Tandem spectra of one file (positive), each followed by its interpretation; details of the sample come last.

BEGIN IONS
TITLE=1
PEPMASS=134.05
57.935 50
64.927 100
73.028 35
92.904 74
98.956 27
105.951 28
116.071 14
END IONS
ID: Reads as inorganic or metal-containing ion. A better scan would help confirm this. Estimated probability 0.78. RT 13.4 min.

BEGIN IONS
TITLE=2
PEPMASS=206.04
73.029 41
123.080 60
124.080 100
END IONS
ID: Reads as inorganic or metal-containing ion. A better scan would help confirm this. Estimated probability 0.78. RT 13.5 min.

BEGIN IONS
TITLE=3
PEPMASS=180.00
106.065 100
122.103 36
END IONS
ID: Reads as inorganic or metal-containing ion. A better scan would help confirm this. Estimated probability 0.78. RT 13.5 min.

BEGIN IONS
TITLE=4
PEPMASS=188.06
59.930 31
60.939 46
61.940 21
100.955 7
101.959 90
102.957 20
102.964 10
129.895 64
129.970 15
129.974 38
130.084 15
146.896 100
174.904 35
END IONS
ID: Reads as inorganic or metal-containing ion. Estimated probability 0.80. RT 13.5 min.

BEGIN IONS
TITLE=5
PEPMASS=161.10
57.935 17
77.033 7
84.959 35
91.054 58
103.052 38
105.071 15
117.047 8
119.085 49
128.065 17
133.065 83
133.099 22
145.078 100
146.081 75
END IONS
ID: No formula scored well. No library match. RT 13.5 min.

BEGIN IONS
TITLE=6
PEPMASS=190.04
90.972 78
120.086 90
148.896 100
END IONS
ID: Reads as inorganic or metal-containing ion. A better scan would help confirm this. Estimated probability 0.78. RT 13.6 min.

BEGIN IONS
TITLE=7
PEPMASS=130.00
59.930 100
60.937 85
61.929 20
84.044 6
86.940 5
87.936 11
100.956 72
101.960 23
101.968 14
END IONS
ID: Reads as inorganic or metal-containing ion. Estimated probability 0.80. RT 13.6 min.

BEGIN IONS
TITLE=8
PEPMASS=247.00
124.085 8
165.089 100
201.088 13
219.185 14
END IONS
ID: Reads as inorganic or metal-containing ion. A better scan would help confirm this. Estimated probability 0.78. RT 13.6 min.

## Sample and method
Mass spectrometer: ABI Sciex 5600 TripleTOF
Run type: standard
This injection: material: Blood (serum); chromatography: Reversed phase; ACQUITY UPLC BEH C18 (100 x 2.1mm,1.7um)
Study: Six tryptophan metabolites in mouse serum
